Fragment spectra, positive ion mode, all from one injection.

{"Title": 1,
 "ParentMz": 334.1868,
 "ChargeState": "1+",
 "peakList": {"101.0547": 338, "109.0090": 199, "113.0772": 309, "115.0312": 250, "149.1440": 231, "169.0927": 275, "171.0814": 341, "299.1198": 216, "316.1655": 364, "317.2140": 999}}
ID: No confident formula. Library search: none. RT = 101 s

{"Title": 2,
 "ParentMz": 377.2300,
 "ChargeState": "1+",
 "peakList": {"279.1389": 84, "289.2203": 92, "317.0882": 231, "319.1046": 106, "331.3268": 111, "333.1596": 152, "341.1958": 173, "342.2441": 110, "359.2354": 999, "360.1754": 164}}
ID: Ion formula probably C20H34NaO5+. This scan alone may not settle the call. Some main peaks are unassigned, so the spectrum may be mixed. RT = 111 s

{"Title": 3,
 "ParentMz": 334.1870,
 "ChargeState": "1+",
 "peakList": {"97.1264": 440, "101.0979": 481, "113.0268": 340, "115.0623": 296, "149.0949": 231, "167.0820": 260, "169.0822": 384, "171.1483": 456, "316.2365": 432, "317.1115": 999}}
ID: Composition C15H28NO7+; not identified further. This scan alone may not settle the call. Some main peaks are unassigned, so the spectrum may be mixed. RT = 126 s

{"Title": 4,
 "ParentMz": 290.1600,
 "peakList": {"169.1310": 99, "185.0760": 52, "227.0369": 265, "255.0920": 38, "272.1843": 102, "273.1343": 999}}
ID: Ion C13H24NO6+, likely [M+NH4]+ of C13H20O6; structure open. This scan alone may not settle the call. RT = 130 s.
Annotated peaks: 273.1343 C13H21O6+ (NH3 lost)
Candidates for C13H20O6 [M+NH4]+, with the chance of each: 6,8-dioxotridecanedioic acid, O=C(O)CCCCC(=O)CC(=O)CCCCC(=O)O: 4%; CCC1CC(=O)OC(C)CC(=O)OC(C)CC(=O)O1: 3%; CC(C)(CC(=O)CC(=O)CC(C)(C)C(=O)O)C(=O)O (in silico): 3%; something else: 90%

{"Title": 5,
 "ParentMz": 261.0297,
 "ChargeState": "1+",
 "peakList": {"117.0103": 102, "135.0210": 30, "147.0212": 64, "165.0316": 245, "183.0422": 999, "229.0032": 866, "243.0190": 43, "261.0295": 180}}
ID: Reads as metal adduct ion. RT = 138 s

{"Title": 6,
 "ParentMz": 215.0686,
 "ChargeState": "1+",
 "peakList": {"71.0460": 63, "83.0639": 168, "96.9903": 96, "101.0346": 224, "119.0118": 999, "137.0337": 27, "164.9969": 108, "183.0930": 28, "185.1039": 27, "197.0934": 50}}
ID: Ion formula probably C11H12NaO3+. This scan alone may not settle the call. RT = 140 s

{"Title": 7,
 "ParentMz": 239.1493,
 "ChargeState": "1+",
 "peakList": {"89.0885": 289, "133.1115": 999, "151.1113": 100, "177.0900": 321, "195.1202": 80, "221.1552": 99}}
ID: Composition C10H23O6+; not identified further. This scan alone may not settle the call. Some main peaks are unassigned, so the spectrum may be mixed. RT = 142 s

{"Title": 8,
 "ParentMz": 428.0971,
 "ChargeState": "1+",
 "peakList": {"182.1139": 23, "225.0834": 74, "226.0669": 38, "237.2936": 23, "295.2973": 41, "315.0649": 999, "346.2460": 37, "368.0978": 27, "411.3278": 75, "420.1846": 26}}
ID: Ion formula probably C21H23BrN3O2+. This scan alone may not settle the call. RT = 149 s

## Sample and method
Species: Homo sapiens
Acquired on: LTQ Velos ETD
Clinical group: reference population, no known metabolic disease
Method: LC-MS/MS lipidomics, positive mode
Material: cerebrospinal fluid
Project: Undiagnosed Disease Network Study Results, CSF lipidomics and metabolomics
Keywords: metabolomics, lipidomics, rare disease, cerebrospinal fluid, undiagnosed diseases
